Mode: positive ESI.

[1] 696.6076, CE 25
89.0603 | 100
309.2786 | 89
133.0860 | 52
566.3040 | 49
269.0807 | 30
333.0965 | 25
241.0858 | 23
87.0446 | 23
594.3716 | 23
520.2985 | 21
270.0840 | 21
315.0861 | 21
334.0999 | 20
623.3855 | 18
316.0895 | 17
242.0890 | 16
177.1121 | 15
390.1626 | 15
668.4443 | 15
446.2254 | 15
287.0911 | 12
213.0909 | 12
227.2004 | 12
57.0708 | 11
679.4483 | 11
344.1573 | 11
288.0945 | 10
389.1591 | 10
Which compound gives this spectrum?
Fragments with one fitting formula: 89.0603 C4H9O2+, 87.0446 C4H7O2+. Possible markers: 89.0603 (polyethylene glycol unit). No formula scored well. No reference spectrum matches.

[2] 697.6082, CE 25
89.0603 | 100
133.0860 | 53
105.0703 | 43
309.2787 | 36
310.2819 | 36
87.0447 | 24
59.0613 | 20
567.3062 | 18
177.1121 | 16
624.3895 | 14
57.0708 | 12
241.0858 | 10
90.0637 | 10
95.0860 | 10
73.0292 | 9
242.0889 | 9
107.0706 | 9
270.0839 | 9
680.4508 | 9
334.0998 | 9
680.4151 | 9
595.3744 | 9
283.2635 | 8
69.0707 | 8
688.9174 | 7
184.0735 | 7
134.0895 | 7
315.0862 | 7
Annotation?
Fragments with one fitting formula: 107.0706 C4H11O3+, 105.0703 C8H9+, 95.0860 C7H11+, 89.0603 C4H9O2+, 87.0447 C4H7O2+, 73.0292 C3H5O2+, 69.0707 C5H9+, 59.0613 C2H7N2+. Possible markers: 89.0603 (polyethylene glycol unit). No formula scored well. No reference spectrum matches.

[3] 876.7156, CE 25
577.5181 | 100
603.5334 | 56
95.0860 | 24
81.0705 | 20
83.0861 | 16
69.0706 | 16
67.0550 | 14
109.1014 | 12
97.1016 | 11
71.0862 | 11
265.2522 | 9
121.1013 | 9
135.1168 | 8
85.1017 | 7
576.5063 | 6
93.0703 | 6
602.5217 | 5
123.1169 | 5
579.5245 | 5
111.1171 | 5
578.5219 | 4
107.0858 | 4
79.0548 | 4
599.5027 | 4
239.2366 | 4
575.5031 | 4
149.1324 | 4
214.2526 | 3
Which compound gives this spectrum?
Fragments with one fitting formula: 97.1016 C7H13+, 95.0860 C7H11+, 93.0703 C7H9+, 85.1017 C6H13+, 83.0861 C6H11+, 81.0705 C6H9+, 71.0862 C5H11+, 69.0706 C5H9+, 67.0550 C5H7+. No formula scored well. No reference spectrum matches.

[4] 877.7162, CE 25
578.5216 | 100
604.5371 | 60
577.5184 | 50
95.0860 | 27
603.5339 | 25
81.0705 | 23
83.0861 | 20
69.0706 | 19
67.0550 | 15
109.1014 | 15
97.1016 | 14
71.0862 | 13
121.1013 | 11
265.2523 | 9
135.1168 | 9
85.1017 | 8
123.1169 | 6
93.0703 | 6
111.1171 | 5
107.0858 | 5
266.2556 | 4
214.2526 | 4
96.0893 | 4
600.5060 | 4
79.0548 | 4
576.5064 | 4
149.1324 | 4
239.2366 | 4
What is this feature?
Fragments with one fitting formula: 97.1016 C7H13+, 95.0860 C7H11+, 93.0703 C7H9+, 85.1017 C6H13+, 83.0861 C6H11+, 81.0705 C6H9+, 71.0862 C5H11+, 69.0706 C5H9+, 67.0550 C5H7+. No formula scored well. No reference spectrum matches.

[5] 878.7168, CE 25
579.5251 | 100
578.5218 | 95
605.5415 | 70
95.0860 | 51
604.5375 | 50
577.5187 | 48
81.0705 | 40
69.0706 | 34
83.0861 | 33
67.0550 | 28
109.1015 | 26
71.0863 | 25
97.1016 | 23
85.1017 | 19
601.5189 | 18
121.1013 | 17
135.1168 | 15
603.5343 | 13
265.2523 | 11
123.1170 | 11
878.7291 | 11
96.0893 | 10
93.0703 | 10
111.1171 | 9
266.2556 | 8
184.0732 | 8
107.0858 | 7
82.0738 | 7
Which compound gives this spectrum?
Fragments with one fitting formula: 109.1015 C8H13+, 107.0858 C8H11+, 97.1016 C7H13+, 95.0860 C7H11+, 93.0703 C7H9+, 85.1017 C6H13+, 83.0861 C6H11+, 81.0705 C6H9+, 71.0863 C5H11+, 69.0706 C5H9+, 67.0550 C5H7+. No formula scored well. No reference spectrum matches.

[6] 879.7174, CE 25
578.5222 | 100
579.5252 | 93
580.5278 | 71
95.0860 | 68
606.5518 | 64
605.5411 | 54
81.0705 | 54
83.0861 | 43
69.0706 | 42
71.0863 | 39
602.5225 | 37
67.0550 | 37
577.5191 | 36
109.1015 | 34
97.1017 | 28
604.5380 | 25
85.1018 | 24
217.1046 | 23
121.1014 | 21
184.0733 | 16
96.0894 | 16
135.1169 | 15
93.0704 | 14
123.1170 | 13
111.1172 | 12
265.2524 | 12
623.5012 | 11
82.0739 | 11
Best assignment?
Fragments with one fitting formula: 111.1172 C8H15+, 109.1015 C8H13+, 97.1017 C7H13+, 95.0860 C7H11+, 93.0704 C7H9+, 85.1018 C6H13+, 83.0861 C6H11+, 81.0705 C6H9+, 71.0863 C5H11+, 69.0706 C5H9+, 67.0550 C5H7+. No formula scored well. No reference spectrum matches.

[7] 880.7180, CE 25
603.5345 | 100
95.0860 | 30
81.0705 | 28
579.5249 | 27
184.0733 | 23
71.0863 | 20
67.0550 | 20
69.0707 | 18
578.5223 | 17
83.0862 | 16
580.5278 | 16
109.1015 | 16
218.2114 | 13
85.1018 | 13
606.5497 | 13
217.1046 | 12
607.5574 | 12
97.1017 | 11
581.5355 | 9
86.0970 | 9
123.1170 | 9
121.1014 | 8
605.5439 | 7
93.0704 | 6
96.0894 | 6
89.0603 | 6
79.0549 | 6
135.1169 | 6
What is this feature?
Fragments with one fitting formula: 109.1015 C8H13+, 97.1017 C7H13+, 95.0860 C7H11+, 93.0704 C7H9+, 89.0603 C4H9O2+, 86.0970 C5H12N+, 85.1018 C6H13+, 83.0862 C6H11+, 81.0705 C6H9+, 79.0549 C6H7+, 71.0863 C5H11+, 69.0707 C5H9+, 67.0550 C5H7+. No formula scored well. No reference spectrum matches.

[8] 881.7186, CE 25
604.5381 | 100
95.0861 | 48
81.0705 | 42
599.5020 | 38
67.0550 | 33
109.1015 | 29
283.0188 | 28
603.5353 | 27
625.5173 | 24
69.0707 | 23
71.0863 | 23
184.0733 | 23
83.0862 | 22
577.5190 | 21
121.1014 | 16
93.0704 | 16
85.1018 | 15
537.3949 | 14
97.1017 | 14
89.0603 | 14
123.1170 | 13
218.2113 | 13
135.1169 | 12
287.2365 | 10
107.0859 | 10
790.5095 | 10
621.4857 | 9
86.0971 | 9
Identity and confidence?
Fragments with one fitting formula: 109.1015 C8H13+, 107.0859 C8H11+, 97.1017 C7H13+, 95.0861 C7H11+, 93.0704 C7H9+, 89.0603 C4H9O2+, 86.0971 C5H12N+, 85.1018 C6H13+, 83.0862 C6H11+, 81.0705 C6H9+, 71.0863 C5H11+, 69.0707 C5H9+, 67.0550 C5H7+. No formula scored well. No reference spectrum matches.

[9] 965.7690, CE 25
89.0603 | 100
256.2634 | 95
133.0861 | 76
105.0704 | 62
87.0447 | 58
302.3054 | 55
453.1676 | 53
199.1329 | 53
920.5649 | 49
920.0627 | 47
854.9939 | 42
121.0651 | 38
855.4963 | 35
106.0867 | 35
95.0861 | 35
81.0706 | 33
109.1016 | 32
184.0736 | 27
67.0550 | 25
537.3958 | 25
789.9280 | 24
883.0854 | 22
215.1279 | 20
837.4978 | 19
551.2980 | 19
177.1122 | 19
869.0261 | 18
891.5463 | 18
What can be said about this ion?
Fragments with one fitting formula: 109.1016 C8H13+, 106.0867 C4H12NO2+, 105.0704 C8H9+, 95.0861 C7H11+, 89.0603 C4H9O2+, 87.0447 C4H7O2+, 81.0706 C6H9+, 67.0550 C5H7+. Possible markers: 89.0603 (polyethylene glycol unit). No formula scored well. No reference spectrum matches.

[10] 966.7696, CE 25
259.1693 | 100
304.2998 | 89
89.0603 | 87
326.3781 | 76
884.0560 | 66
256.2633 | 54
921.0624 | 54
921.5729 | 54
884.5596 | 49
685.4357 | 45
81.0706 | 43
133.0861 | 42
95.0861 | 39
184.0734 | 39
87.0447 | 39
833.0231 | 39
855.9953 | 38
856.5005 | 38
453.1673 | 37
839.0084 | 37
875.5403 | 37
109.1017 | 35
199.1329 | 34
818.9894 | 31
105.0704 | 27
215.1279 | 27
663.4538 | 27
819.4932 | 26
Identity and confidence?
Fragments with one fitting formula: 109.1017 C8H13+, 105.0704 C8H9+, 95.0861 C7H11+, 89.0603 C4H9O2+, 87.0447 C4H7O2+, 81.0706 C6H9+. Possible markers: 89.0603 (polyethylene glycol unit). No formula scored well. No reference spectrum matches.

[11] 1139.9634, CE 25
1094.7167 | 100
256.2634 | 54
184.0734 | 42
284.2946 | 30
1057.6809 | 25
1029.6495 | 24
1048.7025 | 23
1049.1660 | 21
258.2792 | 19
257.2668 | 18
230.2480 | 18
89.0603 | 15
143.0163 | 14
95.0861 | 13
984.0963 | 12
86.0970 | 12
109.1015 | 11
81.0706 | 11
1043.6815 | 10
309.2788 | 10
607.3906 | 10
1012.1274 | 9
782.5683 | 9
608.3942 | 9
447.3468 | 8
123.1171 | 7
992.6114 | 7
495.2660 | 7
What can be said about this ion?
Fragments with one fitting formula: 109.1015 C8H13+, 95.0861 C7H11+, 89.0603 C4H9O2+, 86.0970 C5H12N+, 81.0706 C6H9+. No formula scored well. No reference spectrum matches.

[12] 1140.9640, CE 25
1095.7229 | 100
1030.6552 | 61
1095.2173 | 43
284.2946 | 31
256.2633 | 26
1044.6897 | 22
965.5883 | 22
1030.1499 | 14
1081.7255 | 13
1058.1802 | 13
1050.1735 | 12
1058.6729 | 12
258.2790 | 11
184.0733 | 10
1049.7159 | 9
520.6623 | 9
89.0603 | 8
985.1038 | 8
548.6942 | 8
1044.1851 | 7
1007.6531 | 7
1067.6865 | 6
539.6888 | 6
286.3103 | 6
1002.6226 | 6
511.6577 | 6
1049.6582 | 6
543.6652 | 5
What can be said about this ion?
Fragments with one fitting formula: 89.0603 C4H9O2+. No formula scored well. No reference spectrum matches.

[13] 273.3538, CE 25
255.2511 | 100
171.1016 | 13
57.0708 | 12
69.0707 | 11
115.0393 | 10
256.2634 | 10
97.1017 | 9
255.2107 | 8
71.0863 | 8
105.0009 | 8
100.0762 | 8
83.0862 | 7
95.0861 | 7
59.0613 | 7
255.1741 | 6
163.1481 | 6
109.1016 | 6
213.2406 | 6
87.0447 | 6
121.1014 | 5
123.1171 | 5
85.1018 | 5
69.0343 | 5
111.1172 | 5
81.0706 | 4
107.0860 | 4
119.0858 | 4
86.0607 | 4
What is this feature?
Fragments with one fitting formula: 71.0863 C5H11+, 69.0707 C5H9+. No formula scored well. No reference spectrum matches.

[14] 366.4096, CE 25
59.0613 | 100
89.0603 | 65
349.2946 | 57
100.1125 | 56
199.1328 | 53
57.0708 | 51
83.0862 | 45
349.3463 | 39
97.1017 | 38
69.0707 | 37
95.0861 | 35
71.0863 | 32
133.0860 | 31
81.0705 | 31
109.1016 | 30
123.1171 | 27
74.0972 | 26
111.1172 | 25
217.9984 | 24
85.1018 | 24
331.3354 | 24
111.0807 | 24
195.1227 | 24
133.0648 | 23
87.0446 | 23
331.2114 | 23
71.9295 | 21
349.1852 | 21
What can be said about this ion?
Fragments with one fitting formula: 111.1172 C8H15+, 111.0807 C7H11O+, 109.1016 C8H13+, 100.1125 C6H14N+, 97.1017 C7H13+, 95.0861 C7H11+, 89.0603 C4H9O2+, 87.0446 C4H7O2+, 85.1018 C6H13+, 83.0862 C6H11+, 81.0705 C6H9+, 74.0972 C4H12N+, 71.0863 C5H11+, 69.0707 C5H9+, 59.0613 C2H7N2+. Possible markers: 89.0603 (polyethylene glycol unit). No formula scored well. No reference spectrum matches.

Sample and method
Source: Mus musculus
MS platform: Thermo Q Exactive Plus Orbitrap
Dose: 100 mg/kg body weight weekly
Material: liver
Treatment: 50 nm polystyrene nanoplastic
Time: 12 weeks
Sample: sample source: Liver; condition: 50 nm
Project: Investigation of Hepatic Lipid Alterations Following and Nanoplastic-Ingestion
